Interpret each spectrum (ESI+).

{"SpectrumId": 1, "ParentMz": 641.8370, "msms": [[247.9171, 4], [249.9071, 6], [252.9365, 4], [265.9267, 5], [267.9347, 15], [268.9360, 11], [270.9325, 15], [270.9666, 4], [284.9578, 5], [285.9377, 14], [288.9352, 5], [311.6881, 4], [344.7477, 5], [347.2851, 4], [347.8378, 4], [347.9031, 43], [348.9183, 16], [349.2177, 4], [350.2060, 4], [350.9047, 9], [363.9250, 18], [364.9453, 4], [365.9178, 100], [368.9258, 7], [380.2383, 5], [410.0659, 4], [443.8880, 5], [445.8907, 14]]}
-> Likely inorganic or metal-containing ion. Estimated probability 0.80. Elutes at 261 s.

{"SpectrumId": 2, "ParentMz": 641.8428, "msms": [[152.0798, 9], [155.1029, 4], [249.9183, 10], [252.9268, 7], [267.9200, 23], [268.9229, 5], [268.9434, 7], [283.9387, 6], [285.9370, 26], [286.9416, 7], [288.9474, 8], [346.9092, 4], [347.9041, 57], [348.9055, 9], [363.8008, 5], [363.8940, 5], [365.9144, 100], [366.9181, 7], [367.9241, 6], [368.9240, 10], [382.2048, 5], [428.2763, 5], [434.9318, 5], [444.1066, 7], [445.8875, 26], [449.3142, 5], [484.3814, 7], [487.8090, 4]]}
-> Likely inorganic or metal-containing ion. A better scan would help confirm this. Estimated probability 0.75. Elutes at 269 s.

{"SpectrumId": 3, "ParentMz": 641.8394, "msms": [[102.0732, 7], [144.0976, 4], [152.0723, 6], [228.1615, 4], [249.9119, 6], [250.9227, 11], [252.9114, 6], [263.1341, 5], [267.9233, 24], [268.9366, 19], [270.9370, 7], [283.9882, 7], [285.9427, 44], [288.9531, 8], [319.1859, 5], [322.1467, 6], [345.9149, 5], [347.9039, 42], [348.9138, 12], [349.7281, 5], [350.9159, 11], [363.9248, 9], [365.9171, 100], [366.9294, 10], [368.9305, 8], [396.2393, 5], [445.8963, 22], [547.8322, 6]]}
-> Likely inorganic or metal-containing ion. Estimated probability 0.80. Elutes at 272 s.

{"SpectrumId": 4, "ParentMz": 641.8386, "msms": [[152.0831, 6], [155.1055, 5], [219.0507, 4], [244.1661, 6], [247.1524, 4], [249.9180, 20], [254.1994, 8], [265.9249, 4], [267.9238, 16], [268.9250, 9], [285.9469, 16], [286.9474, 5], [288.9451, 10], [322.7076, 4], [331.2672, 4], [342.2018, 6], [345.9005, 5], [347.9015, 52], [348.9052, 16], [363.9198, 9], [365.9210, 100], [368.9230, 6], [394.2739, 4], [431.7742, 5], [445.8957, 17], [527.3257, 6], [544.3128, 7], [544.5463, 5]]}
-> Likely inorganic or metal-containing ion. A better scan would help confirm this. Estimated probability 0.78. Elutes at 282 s.

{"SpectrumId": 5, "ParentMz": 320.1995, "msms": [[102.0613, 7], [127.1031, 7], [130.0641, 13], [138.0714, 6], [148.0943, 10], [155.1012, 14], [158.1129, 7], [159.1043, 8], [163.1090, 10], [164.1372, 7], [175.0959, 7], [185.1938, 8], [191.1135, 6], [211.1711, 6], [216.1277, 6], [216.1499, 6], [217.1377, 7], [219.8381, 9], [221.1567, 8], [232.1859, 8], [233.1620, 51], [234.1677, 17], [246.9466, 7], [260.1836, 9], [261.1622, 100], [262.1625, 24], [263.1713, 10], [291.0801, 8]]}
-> Formula candidates: C15H31NO4P+ (score 0.26, explains 49%). Elutes at 360 s.

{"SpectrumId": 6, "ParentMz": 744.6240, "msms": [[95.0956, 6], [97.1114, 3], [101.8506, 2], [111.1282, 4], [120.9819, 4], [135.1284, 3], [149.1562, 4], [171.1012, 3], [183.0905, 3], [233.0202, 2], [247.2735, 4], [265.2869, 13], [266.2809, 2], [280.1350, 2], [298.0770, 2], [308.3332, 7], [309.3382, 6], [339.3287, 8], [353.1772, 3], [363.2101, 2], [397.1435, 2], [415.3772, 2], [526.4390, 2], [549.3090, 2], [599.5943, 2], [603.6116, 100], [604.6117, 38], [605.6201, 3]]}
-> Formula candidates: C43H87NO6P+ (score 0.26, explains 78%). Elutes at 685 s.

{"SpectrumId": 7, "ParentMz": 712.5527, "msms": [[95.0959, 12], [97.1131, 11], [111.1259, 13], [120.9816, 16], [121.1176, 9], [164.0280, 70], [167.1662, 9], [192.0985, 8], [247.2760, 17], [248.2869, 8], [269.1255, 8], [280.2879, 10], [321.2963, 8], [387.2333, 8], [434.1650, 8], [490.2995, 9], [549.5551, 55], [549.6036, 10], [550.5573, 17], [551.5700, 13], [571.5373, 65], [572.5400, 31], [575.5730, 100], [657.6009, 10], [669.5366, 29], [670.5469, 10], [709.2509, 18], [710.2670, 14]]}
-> Neutral losses: C2H2O to 670.5469, C2H8NO4P to 571.5373. Elutes at 713 s.

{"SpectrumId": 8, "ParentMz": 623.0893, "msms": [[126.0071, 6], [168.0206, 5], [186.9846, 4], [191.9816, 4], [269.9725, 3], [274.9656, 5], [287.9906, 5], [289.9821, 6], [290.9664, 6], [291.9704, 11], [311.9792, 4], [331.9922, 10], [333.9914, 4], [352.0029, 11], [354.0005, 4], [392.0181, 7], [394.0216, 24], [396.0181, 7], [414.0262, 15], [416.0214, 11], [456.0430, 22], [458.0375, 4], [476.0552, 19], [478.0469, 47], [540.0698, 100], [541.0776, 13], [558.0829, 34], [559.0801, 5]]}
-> Formula candidates: C18H29N2O18P2+ (score 0.10, explains 100%). Elutes at 760 s.

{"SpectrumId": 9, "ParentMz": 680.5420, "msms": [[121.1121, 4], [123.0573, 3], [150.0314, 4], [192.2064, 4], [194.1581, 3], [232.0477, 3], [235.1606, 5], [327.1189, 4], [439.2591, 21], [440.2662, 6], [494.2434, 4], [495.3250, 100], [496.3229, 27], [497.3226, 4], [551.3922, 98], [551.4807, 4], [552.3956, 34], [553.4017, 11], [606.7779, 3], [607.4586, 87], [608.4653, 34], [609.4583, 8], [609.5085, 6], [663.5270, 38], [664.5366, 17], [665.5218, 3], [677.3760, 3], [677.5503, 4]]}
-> Formula candidates: C40H74NO7+ (score 0.30, explains 86%). Elutes at 811 s.

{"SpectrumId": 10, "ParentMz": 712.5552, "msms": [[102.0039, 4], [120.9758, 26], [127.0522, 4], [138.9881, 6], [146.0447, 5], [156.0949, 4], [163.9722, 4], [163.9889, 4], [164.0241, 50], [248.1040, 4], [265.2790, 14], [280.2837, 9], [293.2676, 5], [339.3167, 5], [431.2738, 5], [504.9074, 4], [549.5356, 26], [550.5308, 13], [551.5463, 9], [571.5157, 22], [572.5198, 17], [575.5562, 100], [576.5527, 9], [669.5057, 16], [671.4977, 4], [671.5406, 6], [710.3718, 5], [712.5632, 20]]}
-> Formula candidates: C44H74NO6+ (score 0.24, explains 84%). Elutes at 860 s.

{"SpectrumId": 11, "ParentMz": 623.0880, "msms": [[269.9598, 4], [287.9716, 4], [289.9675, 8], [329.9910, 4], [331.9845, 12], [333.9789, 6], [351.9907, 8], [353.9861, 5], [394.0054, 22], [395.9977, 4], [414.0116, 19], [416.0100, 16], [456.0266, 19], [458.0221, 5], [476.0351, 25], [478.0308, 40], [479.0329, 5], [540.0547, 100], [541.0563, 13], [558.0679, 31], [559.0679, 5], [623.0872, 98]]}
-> Formula candidates: C18H29N2O18P2+ (score 0.09, explains 100%). Elutes at 868 s.

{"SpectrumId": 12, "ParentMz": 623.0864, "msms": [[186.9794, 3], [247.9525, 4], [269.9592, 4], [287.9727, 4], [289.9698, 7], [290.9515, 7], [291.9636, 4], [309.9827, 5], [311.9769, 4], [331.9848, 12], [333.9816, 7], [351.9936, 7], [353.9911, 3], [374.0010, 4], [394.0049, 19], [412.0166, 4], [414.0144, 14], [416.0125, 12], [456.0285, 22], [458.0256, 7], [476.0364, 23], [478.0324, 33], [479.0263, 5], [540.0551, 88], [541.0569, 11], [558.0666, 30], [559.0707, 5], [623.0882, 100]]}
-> Formula candidates: C18H29N2O18P2+ (score 0.12, explains 100%). Elutes at 871 s.

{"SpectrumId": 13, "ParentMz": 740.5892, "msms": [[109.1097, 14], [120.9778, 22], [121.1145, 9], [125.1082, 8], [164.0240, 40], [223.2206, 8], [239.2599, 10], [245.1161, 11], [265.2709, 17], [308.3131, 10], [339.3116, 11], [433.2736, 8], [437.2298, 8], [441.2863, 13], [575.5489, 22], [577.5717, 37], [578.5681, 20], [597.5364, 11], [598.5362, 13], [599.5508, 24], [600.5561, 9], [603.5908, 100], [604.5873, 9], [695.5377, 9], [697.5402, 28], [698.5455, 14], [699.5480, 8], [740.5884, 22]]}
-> Neutral losses: C3H6 to 698.5455. Low-mass fragments fit 125.1082 C7H13N2+. Elutes at 1142 s.

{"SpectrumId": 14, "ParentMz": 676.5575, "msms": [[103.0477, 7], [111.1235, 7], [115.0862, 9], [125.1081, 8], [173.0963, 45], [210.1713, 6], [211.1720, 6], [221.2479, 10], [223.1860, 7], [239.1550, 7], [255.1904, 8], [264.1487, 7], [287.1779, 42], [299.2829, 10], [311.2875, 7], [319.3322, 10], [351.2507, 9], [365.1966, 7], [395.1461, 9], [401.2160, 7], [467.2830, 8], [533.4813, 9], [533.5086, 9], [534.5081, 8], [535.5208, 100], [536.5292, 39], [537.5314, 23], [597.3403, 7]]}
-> Low-mass fragments fit 125.1081 C7H13N2+, 115.0862 C5H11N2O+. Elutes at 1147 s.

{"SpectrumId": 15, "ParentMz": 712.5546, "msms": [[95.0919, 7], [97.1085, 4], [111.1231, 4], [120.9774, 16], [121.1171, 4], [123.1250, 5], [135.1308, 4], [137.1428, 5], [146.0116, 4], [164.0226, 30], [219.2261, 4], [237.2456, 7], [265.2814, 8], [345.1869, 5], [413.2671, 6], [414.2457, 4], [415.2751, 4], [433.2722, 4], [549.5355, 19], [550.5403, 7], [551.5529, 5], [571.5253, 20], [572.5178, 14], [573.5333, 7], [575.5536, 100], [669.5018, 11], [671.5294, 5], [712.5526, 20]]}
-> Formula candidates: C44H74NO6+ (score 0.19, explains 73%). Elutes at 1153 s.

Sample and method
Species named by the depositors: Colostethus panamansis
Instrument: maXis
Extract: ethyl acetate
Setting: dorsal skin
Medium: R2A broth
Data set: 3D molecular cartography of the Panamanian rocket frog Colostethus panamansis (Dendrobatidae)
